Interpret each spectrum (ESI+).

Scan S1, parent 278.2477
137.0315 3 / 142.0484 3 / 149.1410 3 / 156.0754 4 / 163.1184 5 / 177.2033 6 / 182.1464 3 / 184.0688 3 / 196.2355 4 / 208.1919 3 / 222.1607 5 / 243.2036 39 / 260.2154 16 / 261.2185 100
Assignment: Best ion formula, uncertain: C18H32NO+. tR 9.1 min.

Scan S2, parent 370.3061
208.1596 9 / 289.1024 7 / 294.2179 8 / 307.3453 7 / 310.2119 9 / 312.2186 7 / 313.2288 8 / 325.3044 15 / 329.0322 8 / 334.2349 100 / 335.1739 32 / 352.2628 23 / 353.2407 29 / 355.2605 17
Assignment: The ion is C20H40N3O3+. A better scan would help confirm this. Much of the strong signal is not assigned to this ion. tR 8.5 min.

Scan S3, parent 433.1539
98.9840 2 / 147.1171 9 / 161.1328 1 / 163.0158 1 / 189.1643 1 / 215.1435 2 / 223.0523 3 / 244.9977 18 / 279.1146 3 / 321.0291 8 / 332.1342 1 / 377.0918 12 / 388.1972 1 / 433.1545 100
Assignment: Mass differences fit C4H8 to 377.0918. Low-mass fragments fit 161.1328 C12H17+, 147.1171 C11H15+. Formula candidates: C24H27NaO4P+ (score 0.11, explains 92%). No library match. tR 9.4 min.

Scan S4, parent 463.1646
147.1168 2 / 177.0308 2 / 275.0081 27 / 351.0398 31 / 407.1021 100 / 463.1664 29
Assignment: Mass differences fit C4H8 to 407.1021. Formula candidates: C20H33O8P2+ (score 0.31, explains 100%). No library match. tR 9.9 min.

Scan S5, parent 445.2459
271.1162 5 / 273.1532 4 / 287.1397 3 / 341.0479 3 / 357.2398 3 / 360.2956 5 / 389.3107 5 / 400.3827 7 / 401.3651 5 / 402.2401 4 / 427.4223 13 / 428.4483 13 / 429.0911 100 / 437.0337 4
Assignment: Reads as siloxane background ion. A better scan would help confirm this. Estimated probability 0.92. tR 9.1 min.

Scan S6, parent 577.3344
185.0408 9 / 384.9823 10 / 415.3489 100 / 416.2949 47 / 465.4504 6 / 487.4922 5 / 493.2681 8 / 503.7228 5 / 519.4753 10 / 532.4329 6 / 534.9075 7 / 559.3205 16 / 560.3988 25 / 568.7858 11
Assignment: The ion is C30H50NaO9+. A better scan would help confirm this. tR 9.4 min.

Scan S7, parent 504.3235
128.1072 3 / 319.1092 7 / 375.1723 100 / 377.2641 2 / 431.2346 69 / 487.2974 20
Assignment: Best ion formula, uncertain: C29H47NO4P+. Estimated probability 0.59. tR 8.2 min.
Fragment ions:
319.1092: C17H20O4P+
375.1723: C21H28O4P+
431.2346: C25H36O4P+ (C4H11N lost)
487.2974: C29H44O4P+ (NH3 lost)
Possible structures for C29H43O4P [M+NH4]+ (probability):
CC(C)(C)c1cc2c(c(C(C)(C)C)c1)OP(=O)(O)Oc1c(cc(C(C)(C)C)cc1C(C)(C)C)C2: 47%
none of these: 53%

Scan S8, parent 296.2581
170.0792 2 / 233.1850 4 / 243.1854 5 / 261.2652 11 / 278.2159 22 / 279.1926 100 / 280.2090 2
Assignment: The ion is C18H34NO2+. A better scan would help confirm this. Much of the strong signal is not assigned to this ion. tR 9.5 min.

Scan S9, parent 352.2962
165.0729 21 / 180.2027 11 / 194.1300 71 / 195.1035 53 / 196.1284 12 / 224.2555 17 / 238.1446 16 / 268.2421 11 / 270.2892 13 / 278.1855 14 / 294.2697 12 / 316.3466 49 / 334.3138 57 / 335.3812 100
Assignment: Best ion formula, uncertain: C20H38N3O2+. A better scan would help confirm this. Much of the strong signal is not assigned to this ion. tR 9.8 min.

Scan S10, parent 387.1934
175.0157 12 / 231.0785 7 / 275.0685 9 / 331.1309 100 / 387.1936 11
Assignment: Mass differences fit C4H8 to 331.1309. Formula candidates: C19H32O6P+ (score 0.25, explains 100%). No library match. tR 9.6 min.

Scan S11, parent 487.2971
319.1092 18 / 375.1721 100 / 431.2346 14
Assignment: [M+H]+ of C29H43O4P; best candidate, uncertain: CC(C)(C)c1cc2c(c(C(C)(C)C)c1)OP(=O)(O)Oc1c(cc(C(C)(C)C)cc1C(C)(C)C)C2. Estimated probability 0.54. tR 8.5 min.
Fragment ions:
319.1092: C17H20O4P+
375.1721: C21H28O4P+
431.2346: C25H36O4P+ (C4H8 lost)
Possible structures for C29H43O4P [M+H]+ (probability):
CC(C)(C)c1cc2c(c(C(C)(C)C)c1)OP(=O)(O)Oc1c(cc(C(C)(C)C)cc1C(C)(C)C)C2: 54%
CC(C)(C)c1ccc2c(C(C)(C)C)c1Cc1c(C(C)(C)C)ccc(c1C(C)(C)C)OP(=O)(O)O2: 4%
COP1(=O)Oc2c(cc(C(C)(C)C)cc2C(C)(C)C)-c2cc(C(C)(C)C)cc(C(C)(C)C)c2O1: 4%
CC(C)(C)c1cc2c(c(C(C)(C)C)c1)Cc1c(cc(C(C)(C)C)cc1C(C)(C)C)OP(=O)(O)O2: 4%
none of these: 34%

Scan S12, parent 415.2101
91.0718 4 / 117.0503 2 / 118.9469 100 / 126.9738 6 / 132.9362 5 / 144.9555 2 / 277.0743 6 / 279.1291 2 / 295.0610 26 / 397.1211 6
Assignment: Best ion formula, uncertain: C24H31O6+. A better scan would help confirm this. Much of the strong signal is not assigned to this ion. tR 8.3 min.

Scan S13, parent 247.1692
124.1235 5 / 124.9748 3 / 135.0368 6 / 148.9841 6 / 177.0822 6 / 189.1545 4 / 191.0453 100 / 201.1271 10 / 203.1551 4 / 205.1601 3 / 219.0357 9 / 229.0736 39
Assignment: The ion is C16H23O2+. A better scan would help confirm this. Much of the strong signal is not assigned to this ion. tR 9.0 min.

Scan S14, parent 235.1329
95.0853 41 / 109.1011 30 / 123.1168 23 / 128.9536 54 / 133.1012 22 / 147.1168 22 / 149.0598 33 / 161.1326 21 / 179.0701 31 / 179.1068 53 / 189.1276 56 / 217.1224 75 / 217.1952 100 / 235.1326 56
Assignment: C14H19O3+; most likely C14H18O3 as [M+H]+. No structure assigned. Estimated probability 0.88. tR 8.6 min.
Fragment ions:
95.0853: C7H11+
109.1011: C8H13+
123.1168: C9H15+
133.1012: C10H13+
147.1168: C11H15+ (C3H4O3 lost)
149.0598: C9H9O2+ (C5H10O lost)
161.1326: C12H17+ (C2H2O3 lost)
179.0701: C10H11O3+ (C4H8 lost)
179.1068: C11H15O2+ (C3H4O lost)
189.1276: C13H17O+ (CH2O2 lost)
217.1224: C14H17O2+ (H2O lost)
235.1326: C14H19O3+ precursor

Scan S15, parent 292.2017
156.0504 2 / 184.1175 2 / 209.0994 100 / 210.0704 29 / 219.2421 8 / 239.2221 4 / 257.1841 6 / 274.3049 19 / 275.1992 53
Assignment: Best ion formula, uncertain: C16H26N3O2+. A better scan would help confirm this. tR 8.2 min.

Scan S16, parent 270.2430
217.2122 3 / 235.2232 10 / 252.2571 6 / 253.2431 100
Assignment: Best ion formula, uncertain: C16H32NO2+. Much of the strong signal is not assigned to this ion. tR 9.7 min.

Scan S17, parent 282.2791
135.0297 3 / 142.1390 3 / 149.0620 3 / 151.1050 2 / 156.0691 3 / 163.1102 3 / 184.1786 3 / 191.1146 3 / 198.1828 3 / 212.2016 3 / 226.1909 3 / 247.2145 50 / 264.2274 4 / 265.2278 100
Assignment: The ion is C18H36NO+. A better scan would help confirm this. Much of the strong signal is not assigned to this ion. tR 9.9 min.

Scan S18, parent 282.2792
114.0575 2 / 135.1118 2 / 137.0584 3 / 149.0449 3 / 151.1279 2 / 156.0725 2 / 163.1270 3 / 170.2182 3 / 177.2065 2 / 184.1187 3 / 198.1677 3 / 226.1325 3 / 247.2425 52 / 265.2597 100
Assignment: Best ion formula, uncertain: C18H36NO+. Much of the strong signal is not assigned to this ion. tR 8.9 min.

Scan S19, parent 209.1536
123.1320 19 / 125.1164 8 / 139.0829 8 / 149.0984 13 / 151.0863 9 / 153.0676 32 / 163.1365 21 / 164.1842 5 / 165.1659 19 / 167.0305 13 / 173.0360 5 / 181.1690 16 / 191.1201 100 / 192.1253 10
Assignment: The ion is C13H21O2+. A better scan would help confirm this. Much of the strong signal is not assigned to this ion. tR 9.5 min.

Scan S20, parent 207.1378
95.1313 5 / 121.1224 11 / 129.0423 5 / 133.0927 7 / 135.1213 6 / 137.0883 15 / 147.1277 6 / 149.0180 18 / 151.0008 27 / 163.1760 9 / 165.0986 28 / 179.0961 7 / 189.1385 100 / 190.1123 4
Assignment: The ion is C13H19O2+. A better scan would help confirm this. Much of the strong signal is not assigned to this ion. tR 8.5 min.

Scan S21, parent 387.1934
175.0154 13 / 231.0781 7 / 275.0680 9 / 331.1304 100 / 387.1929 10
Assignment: Mass differences fit C4H8 to 331.1304. Formula candidates: C19H32O6P+ (score 0.16, explains 100%). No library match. tR 8.7 min.

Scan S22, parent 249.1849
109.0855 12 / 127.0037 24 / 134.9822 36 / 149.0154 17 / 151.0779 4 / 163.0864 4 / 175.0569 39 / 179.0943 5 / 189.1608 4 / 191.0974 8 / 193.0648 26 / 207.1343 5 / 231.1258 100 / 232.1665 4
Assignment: The ion is C16H25O2+. A better scan would help confirm this. Much of the strong signal is not assigned to this ion. tR 8.6 min.

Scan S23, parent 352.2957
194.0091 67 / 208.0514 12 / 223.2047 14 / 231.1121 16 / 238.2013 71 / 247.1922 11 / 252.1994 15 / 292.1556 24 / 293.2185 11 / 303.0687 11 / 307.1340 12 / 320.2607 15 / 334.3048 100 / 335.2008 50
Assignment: Best ion formula, uncertain: C20H38N3O2+. A better scan would help confirm this. Much of the strong signal is not assigned to this ion. tR 8.8 min.

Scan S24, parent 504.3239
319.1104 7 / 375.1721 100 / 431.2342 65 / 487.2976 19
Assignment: Best ion formula, uncertain: C29H47NO4P+. Estimated probability 0.59. tR 9.3 min.
Fragment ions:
319.1104: C17H20O4P+
375.1721: C21H28O4P+
431.2342: C25H36O4P+ (C4H11N lost)
487.2976: C29H44O4P+ (NH3 lost)
Possible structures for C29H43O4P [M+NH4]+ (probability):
CC(C)(C)c1cc2c(c(C(C)(C)C)c1)OP(=O)(O)Oc1c(cc(C(C)(C)C)cc1C(C)(C)C)C2: 47%
none of these: 53%

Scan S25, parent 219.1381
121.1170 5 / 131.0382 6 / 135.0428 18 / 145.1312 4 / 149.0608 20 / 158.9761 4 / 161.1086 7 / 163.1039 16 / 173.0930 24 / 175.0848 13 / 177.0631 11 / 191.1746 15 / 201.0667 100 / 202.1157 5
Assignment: The ion is C14H19O2+. A better scan would help confirm this. Much of the strong signal is not assigned to this ion. tR 9.6 min.

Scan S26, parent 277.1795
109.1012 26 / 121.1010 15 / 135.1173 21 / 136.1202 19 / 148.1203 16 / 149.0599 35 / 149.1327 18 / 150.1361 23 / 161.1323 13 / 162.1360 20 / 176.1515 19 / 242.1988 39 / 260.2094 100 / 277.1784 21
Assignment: C17H25O3+; most likely C17H24O3 as [M+H]+. No structure assigned. tR 9.1 min.

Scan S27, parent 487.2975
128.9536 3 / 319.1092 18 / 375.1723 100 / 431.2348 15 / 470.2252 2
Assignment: [M+H]+ of C29H43O4P; best candidate, uncertain: CC(C)(C)c1cc2c(c(C(C)(C)C)c1)OP(=O)(O)Oc1c(cc(C(C)(C)C)cc1C(C)(C)C)C2. Estimated probability 0.52. tR 9.6 min.
Fragment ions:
319.1092: C17H20O4P+
375.1723: C21H28O4P+
431.2348: C25H36O4P+ (C4H8 lost)
Possible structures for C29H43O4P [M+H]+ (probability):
CC(C)(C)c1cc2c(c(C(C)(C)C)c1)OP(=O)(O)Oc1c(cc(C(C)(C)C)cc1C(C)(C)C)C2: 52%
none of these: 48%

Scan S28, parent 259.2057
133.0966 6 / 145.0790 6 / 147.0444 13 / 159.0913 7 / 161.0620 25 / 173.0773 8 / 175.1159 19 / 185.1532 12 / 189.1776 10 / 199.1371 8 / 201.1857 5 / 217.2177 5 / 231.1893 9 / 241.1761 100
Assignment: Best ion formula, uncertain: C18H27O+. A better scan would help confirm this. Much of the strong signal is not assigned to this ion. tR 9.4 min.

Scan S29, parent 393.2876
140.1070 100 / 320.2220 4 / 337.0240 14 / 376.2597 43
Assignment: Best ion formula, uncertain: C21H37N4O3+. A better scan would help confirm this. Estimated probability 0.67. tR 9.2 min.
Fragment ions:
140.1070: C8H14NO+
320.2220: C19H30NO3+ (C2H7N3 lost)
376.2597: C21H34N3O3+ (NH3 lost)

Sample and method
Sample origin: Homo sapiens
Acquired on: LTQ Orbitrap Velos
Preparation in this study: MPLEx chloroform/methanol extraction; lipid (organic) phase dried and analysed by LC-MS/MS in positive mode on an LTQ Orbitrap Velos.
Run details: time: 18 hours; method: lipidomics, positive mode; treatment: MERS-CoV delta16 mutant infection; material: Calu-3 2B4 cells
Title: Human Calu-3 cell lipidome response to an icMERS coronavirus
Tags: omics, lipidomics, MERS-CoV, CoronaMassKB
